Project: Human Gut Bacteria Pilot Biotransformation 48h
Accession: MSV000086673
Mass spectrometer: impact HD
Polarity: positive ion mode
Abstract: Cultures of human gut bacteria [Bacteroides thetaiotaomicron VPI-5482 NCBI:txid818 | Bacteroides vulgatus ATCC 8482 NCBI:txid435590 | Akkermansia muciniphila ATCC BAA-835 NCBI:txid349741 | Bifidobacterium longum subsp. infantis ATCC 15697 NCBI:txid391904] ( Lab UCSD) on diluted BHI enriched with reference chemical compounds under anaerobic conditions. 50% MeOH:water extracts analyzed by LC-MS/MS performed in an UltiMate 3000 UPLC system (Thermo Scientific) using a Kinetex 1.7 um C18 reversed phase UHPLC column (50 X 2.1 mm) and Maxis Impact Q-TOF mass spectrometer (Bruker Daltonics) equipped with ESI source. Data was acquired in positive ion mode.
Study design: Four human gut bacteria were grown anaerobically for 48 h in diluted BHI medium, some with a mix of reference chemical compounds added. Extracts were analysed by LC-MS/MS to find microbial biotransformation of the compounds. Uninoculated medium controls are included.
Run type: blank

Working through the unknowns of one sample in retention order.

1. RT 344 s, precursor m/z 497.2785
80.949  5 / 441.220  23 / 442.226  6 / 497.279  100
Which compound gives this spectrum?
Tentatively Cc1c(C)c(S(=O)(=O)NC(N)=NCCCC(N)C(=O)OC(C)(C)C)c(C)c2c1OC(C)(C)CC2 (C24H40N4O5S, [M+H]+). A better scan would help confirm this.
Peak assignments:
m/z 441.220 C20H33N4O5S+ loss of C4H8
m/z 442.226 C20H34N4O5S+•
m/z 497.279 C24H41N4O5S+ (precursor)
Possible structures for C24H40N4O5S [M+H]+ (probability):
Cc1c(C)c(S(=O)(=O)NC(N)=NCCCC(N)C(=O)OC(C)(C)C)c(C)c2c1OC(C)(C)CC2 61%
something else 39%

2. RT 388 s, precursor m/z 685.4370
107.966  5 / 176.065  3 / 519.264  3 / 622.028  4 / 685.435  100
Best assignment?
Ion formula probably C42H63NaO4P+. Another ion of the same compound would help confirm this.

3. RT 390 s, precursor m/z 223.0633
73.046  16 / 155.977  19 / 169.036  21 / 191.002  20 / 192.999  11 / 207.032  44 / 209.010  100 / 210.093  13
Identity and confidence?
Reads as metal adduct ion.

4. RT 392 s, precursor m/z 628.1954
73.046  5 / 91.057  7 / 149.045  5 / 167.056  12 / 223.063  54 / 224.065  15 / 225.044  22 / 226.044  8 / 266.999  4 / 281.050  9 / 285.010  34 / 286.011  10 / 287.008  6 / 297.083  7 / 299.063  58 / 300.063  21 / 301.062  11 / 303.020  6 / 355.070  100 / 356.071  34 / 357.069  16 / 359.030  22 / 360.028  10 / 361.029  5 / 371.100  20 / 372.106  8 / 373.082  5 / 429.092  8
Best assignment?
Reads as siloxane background ion.

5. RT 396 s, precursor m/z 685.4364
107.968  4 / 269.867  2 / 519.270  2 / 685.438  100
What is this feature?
Ion formula probably C42H63NaO4P+. Another ion of the same compound would help confirm this.

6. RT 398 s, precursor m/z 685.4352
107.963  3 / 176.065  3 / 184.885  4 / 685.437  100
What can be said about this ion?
Composition C42H63NaO4P+; not identified further. Another ion of the same compound would help confirm this.

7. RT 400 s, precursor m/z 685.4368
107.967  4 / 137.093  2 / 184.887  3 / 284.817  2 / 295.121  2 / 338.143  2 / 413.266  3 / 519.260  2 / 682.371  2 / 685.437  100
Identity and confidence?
Composition C42H63NaO4P+; not identified further. Another ion of the same compound would help confirm this.

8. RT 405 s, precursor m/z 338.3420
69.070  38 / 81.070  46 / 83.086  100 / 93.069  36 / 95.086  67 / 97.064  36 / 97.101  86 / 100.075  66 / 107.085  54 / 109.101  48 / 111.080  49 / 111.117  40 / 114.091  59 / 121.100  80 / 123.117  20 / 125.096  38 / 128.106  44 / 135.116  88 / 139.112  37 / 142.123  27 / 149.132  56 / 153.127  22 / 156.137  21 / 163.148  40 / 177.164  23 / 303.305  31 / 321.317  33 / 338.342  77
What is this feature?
Likely formula C22H43NO ([M+H]+, ion C22H44NO+).
Peak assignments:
m/z 69.070 C5H9+
m/z 81.070 C6H9+
m/z 83.086 C6H11+
m/z 93.069 C7H9+
m/z 95.086 C7H11+
m/z 97.064 C6H9O+
m/z 97.101 C7H13+
m/z 100.075 C5H10NO+
m/z 107.085 C8H11+
m/z 109.101 C8H13+
m/z 111.080 C7H11O+
m/z 111.117 C8H15+
m/z 114.091 C6H12NO+
m/z 121.100 C9H13+
m/z 123.117 C9H15+
m/z 125.096 C8H13O+
m/z 128.106 C7H14NO+
m/z 135.116 C10H15+
m/z 139.112 C9H15O+
m/z 142.123 C8H16NO+
m/z 149.132 C11H17+
m/z 153.127 C10H17O+
m/z 163.148 C12H19+
m/z 177.164 C13H21+
m/z 303.305 C22H39+ loss of H2O + NH3
m/z 321.317 C22H41O+ loss of NH3
m/z 338.342 C22H44NO+ (precursor)
